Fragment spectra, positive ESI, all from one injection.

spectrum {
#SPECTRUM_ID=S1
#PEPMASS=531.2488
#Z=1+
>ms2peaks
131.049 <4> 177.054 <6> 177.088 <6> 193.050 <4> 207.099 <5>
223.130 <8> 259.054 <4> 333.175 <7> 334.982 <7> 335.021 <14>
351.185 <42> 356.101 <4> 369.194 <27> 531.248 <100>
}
Precursor loses C6H10O5 to 369.194, C6H12O6 to 351.185. RT 5.6 min.

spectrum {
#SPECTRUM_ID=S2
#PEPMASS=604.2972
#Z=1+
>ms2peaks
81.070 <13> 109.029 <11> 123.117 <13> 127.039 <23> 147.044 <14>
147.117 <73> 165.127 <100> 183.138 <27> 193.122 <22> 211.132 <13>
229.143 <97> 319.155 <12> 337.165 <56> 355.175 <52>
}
Tentative formulas, best first: C28H46NO13+ 0.78. Top candidate: [M+NH4]+ of C28H42O13. If C28H46NO13+: fragment formulas: 355.175 C18H27O7+, 337.165 C18H25O6+, 319.155 C18H23O5+, 229.143 C12H21O4+, 211.132 C12H19O3+, 193.122 C12H17O2+, 183.138 C11H19O2+, 165.127 C11H17O+, 147.117 C11H15+, 147.044 C9H7O2+, 127.039 C6H7O3+, 123.117 C9H15+, 109.029 C6H5O2+, 81.070 C6H9+. RT 5.5 min.

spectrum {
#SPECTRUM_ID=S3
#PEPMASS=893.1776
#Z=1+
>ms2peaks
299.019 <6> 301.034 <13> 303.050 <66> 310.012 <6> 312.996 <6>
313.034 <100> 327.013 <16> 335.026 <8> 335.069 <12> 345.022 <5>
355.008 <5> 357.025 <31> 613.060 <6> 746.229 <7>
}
Best ion formula, uncertain: C42H37O22+. Confidence 0.65. RT 6.1 min.
Peak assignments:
  613.060 C31H17O14+
  357.025 C17H9O9+
  335.026 C11H11O12+
  313.034 C16H9O7+
  303.050 C15H11O7+
  301.034 C15H9O7+

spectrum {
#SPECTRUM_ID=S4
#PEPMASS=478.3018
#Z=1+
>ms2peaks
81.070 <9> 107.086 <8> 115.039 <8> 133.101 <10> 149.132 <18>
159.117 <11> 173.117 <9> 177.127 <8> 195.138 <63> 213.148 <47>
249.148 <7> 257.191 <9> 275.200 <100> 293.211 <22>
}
Ion C23H44NO9+, likely [M+NH4]+ of C23H40O9; structure open. Confidence 0.98. RT 5.6 min.
Peak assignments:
  257.191 C18H25O+
  249.148 C15H21O3+
  213.148 C12H21O3+
  195.138 C12H19O2+
  177.127 C12H17O+
  173.117 C9H17O3+
  159.117 C12H15+
  149.132 C11H17+
  133.101 C10H13+
  115.039 C5H7O3+
  107.086 C8H11+
  81.070 C6H9+

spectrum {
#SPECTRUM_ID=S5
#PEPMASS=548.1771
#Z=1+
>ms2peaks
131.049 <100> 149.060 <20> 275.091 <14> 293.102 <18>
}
Tentative formulas, best first: C26H30NO12+ 0.79. If C26H30NO12+: peaks explained: 293.102 C15H17O6+, 275.091 C15H15O5+, 149.060 C9H9O2+, 131.049 C9H7O+. RT 5.5 min.

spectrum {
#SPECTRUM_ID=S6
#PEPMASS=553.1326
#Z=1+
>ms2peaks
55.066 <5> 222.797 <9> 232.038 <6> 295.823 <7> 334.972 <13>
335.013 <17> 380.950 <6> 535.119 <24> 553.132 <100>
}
Best ion formula, uncertain: C28H25O12+. This scan alone may not settle the call. RT 5.5 min.

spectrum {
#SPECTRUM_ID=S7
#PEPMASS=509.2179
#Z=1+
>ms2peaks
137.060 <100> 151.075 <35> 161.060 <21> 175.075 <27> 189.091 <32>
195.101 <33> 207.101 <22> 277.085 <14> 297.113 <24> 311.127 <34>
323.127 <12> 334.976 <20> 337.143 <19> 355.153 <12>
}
Ion C29H33O8+, likely [M+H]+ of C29H32O8; structure open. Confidence 0.83. RT 5.2 min.
Peak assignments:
  355.153 C21H23O5+
  337.143 C21H21O4+
  323.127 C20H19O4+
  311.127 C19H19O4+
  297.113 C18H17O4+
  277.085 C18H13O3+
  207.101 C12H15O3+
  195.101 C11H15O3+
  189.091 C12H13O2+
  175.075 C11H11O2+
  161.060 C10H9O2+
  151.075 C9H11O2+
  137.060 C8H9O2+

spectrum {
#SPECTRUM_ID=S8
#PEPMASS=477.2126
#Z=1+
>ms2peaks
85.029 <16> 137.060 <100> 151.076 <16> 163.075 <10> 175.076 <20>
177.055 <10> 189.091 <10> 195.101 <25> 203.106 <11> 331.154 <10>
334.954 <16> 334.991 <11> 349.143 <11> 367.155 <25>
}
Ion C25H33O9+, likely [M+H]+ of C25H32O9; structure open. Confidence 0.82. RT 5.1 min.
Peak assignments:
  367.155 C22H23O5+
  349.143 C22H21O4+
  331.154 C19H23O5+
  203.106 C13H15O2+
  195.101 C11H15O3+
  189.091 C12H13O2+
  177.055 C10H9O3+
  175.076 C11H11O2+
  163.075 C10H11O2+
  151.076 C9H11O2+
  137.060 C8H9O2+
  85.029 C4H5O2+

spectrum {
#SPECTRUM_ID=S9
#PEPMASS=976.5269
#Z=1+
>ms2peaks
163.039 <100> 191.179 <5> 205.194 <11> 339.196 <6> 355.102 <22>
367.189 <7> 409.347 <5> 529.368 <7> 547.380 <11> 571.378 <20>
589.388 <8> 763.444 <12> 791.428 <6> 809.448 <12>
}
Ion C51H78NO17+, likely [M+NH4]+ of C51H74O17; structure open. Likely class: Prenol lipids. Confidence 0.74. RT 5.9 min.
Peak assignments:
  809.448 C46H65O12+
  763.444 C45H63O10+
  589.388 C38H53O5+
  571.378 C38H51O4+
  547.380 C36H51O4+
  409.347 C29H45O+
  355.102 C16H19O9+
  339.196 C22H27O3+
  205.194 C15H25+
  191.179 C14H23+
  163.039 C9H7O3+

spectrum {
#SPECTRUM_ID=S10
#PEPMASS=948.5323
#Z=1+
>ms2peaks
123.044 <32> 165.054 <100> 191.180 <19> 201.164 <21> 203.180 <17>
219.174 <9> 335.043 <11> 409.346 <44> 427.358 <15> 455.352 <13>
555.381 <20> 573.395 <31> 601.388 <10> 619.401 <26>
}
Ion C50H78NO16+, likely [M+NH4]+ of C50H74O16; structure open. Confidence 0.86. RT 5.8 min.
Peak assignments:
  619.401 C39H55O6+
  601.388 C39H53O5+
  573.395 C38H53O4+
  455.352 C30H47O3+
  427.358 C29H47O2+
  409.346 C29H45O+
  219.174 C15H23O+
  203.180 C15H23+
  201.164 C15H21+
  191.180 C14H23+
  165.054 C9H9O3+
  123.044 C7H7O2+

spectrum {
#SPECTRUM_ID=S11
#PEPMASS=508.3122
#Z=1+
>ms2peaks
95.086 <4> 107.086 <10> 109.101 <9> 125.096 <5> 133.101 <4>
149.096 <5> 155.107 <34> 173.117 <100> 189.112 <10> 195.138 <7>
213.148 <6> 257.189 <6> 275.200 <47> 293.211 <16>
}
Best ion formula, uncertain: C24H46NO10+. Confidence 0.78. RT 5.4 min.
Peak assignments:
  275.200 C18H27O2+
  257.189 C18H25O+
  213.148 C12H21O3+
  195.138 C12H19O2+
  189.112 C9H17O4+
  173.117 C9H17O3+
  155.107 C9H15O2+
  149.096 C10H13O+
  125.096 C8H13O+
  109.101 C8H13+
  107.086 C8H11+
  95.086 C7H11+

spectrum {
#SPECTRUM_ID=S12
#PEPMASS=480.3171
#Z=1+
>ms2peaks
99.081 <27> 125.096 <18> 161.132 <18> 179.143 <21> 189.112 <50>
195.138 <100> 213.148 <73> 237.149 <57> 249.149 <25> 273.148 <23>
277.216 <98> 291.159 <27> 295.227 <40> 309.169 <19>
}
Best ion formula, uncertain: C23H46NO9+. Confidence 0.69. RT 5.8 min.
Peak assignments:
  249.149 C15H21O3+
  237.149 C14H21O3+
  213.148 C12H21O3+
  195.138 C12H19O2+
  189.112 C9H17O4+
  179.143 C12H19O+
  161.132 C12H17+
  125.096 C8H13O+
  99.081 C6H11O+

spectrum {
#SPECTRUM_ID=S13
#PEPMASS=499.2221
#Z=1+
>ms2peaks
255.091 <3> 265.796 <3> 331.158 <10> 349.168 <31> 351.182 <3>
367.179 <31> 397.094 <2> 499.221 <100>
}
Precursor loses C5H8O4 to 367.179. Tentative formulas, best first: C30H31N2O5+ 0.10. RT 5.5 min.

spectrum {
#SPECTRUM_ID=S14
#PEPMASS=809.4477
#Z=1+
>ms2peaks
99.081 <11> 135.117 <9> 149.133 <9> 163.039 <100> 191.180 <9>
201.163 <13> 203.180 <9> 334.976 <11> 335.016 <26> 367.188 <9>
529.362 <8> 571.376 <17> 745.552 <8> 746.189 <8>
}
Small ions: 149.133 C11H17+, 135.117 C10H15+, 99.081 C6H11O+. RT 5.6 min.

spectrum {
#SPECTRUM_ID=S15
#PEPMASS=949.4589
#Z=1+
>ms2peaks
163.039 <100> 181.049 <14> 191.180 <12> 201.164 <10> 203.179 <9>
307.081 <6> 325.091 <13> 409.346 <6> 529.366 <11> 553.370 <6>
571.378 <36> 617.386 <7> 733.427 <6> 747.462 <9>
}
Best ion formula, uncertain: C52H69O16+. Confidence 0.51. RT 5.6 min.
Peak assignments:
  747.462 C49H63O6+
  733.427 C51H57O4+
  617.386 C39H53O6+
  571.378 C38H51O4+
  553.370 C38H49O3+
  529.366 C36H49O3+
  409.346 C29H45O+
  325.091 C15H17O8+
  307.081 C15H15O7+
  203.179 C15H23+
  201.164 C15H21+
  191.180 C14H23+
  181.049 C9H9O4+
  163.039 C9H7O3+

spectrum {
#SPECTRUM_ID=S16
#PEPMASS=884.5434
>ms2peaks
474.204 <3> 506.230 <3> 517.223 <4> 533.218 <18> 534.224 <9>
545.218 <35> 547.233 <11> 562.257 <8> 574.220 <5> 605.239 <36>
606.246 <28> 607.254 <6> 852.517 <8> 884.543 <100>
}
Best ion formula, uncertain: C43H80NO17+. What was isolated is the M+2 isotope of that ion. RT 8.4 min.

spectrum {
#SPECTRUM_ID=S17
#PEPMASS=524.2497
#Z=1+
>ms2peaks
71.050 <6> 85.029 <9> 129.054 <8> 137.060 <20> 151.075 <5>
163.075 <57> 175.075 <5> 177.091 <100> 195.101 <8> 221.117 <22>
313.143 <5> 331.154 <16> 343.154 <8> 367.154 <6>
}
Likely Icariside E4, COc1cc(C2Oc3c(OC)cc(CCCO)cc3C2CO)ccc1OC1OC(C)C(O)C(O)C1O or a close isomer (C26H34O10, [M+NH4]+). Confidence 0.80. RT 5.1 min.
Structure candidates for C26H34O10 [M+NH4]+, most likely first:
  Icariside E4, COc1cc(C2Oc3c(OC)cc(CCCO)cc3C2CO)ccc1OC1OC(C)C(O)C(O)C1O 24%
  Dihydrodehydrodiconiferyl alcohol 9-O-, COc1cc(C2Oc3c(OC)cc(CCCO)cc3C2COC2OC(C)C(O)C(O)C2O)ccc1O 10%
  COc1ccc(C2Oc3c(OC)cc(CCCO)cc3C2COC2OC(C)C(O)C(O)C2O)cc1O 7%
  none of these 59%
Peak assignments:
  343.154 C20H23O5+
  331.154 C19H23O5+
  313.143 C19H21O4+
  221.117 C13H17O3+
  195.101 C11H15O3+
  177.091 C11H13O2+
  175.075 C11H11O2+
  163.075 C10H11O2+
  151.075 C9H11O2+
  137.060 C8H9O2+
  129.054 C6H9O3+
  85.029 C4H5O2+
  71.050 C4H7O+

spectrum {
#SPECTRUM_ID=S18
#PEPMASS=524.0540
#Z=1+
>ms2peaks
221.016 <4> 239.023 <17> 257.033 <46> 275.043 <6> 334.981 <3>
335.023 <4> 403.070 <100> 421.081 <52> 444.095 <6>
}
Tentative formulas, best first: C18H24NO11P2S+ 0.86. RT 5.4 min.

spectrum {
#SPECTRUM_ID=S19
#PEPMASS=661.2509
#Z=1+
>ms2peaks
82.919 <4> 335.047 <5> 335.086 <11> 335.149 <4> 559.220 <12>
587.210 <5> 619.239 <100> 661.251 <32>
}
Ion C33H41O14+, likely [M+H]+ of C33H40O14; structure open. This scan alone may not settle the call. Confidence 0.81. RT 6.5 min.
Peak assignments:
  661.251 C33H41O14+ precursor
  619.239 C31H39O13+ (C2H2O lost)
  559.220 C29H35O11+
  335.149 C18H23O6+
  335.047 C8H15O14+

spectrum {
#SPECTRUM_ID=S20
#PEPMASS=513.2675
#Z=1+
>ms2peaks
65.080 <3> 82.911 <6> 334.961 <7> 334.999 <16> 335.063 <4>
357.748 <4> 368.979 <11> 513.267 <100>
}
Best ion formula, uncertain: C24H42NaO10+. Another ion of the same compound would help confirm this. RT 5.4 min.

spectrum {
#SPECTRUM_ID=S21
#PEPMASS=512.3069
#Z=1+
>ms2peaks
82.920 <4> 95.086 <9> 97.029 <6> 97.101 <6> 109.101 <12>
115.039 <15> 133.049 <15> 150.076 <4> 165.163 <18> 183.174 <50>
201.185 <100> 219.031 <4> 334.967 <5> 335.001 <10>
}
Best ion formula, uncertain: C23H46NO11+. Confidence 0.79. RT 5.5 min.
Peak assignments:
  201.185 C12H25O2+
  183.174 C12H23O+
  165.163 C12H21+
  150.076 C5H12NO4+
  133.049 C5H9O4+
  115.039 C5H7O3+
  109.101 C8H13+
  97.101 C7H13+
  97.029 C5H5O2+
  95.086 C7H11+

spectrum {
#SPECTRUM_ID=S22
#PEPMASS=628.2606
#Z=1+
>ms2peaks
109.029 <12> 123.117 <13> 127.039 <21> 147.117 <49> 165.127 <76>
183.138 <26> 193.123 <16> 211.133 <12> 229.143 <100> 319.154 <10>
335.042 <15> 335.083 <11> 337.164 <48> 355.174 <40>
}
Best ion formula, uncertain: C29H42NO14+. Confidence 0.86. RT 5.7 min.
Peak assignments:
  355.174 C18H27O7+
  337.164 C18H25O6+
  335.083 C9H19O13+
  319.154 C18H23O5+
  229.143 C12H21O4+
  211.133 C12H19O3+
  193.123 C12H17O2+
  183.138 C11H19O2+
  165.127 C11H17O+
  147.117 C11H15+
  127.039 C6H7O3+
  123.117 C9H15+
  109.029 C6H5O2+

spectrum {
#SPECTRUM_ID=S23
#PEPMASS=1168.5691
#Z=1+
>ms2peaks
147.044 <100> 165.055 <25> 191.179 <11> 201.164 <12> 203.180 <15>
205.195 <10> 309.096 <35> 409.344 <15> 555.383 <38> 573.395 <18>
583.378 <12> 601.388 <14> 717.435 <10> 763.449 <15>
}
Ion C54H88NO26+, likely [M+NH4]+ of C54H84O26; structure open. Likely class: Prenol lipids. What was isolated is the M+2 isotope of that ion. Confidence 0.86. RT 6.2 min.

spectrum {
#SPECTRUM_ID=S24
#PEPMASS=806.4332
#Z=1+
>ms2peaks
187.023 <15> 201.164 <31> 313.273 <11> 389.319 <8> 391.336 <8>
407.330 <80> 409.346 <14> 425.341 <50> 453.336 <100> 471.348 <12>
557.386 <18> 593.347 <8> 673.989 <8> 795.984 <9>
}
Best ion formula, uncertain: C42H64NO14+. Likely class: Prenol lipids. Confidence 0.70. RT 6.0 min.
Peak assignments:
  593.347 C36H49O7+
  557.386 C34H53O6+
  471.348 C30H47O4+
  453.336 C30H45O3+
  425.341 C29H45O2+
  409.346 C29H45O+
  407.330 C29H43O+
  391.336 C29H43+
  389.319 C29H41+
  313.273 C19H37O3+
  201.164 C15H21+
  187.023 C7H7O6+

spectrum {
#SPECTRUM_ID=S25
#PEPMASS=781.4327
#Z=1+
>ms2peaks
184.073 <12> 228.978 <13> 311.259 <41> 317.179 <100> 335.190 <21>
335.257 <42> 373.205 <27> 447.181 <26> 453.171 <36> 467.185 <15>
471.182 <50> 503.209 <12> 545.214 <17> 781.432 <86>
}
Unassigned. RT 8.5 min.

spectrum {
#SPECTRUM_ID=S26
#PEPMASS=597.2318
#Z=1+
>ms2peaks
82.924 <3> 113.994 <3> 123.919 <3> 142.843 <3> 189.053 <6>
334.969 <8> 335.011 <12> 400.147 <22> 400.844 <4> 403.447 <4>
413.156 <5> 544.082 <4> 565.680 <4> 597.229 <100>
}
Best ion formula, uncertain: C29H39O13+. What was isolated is the M+2 isotope of that ion. RT 5.3 min.

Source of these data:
Species: Sanguisorba minor
Mass spectrometer: Orbitrap Fusion
Study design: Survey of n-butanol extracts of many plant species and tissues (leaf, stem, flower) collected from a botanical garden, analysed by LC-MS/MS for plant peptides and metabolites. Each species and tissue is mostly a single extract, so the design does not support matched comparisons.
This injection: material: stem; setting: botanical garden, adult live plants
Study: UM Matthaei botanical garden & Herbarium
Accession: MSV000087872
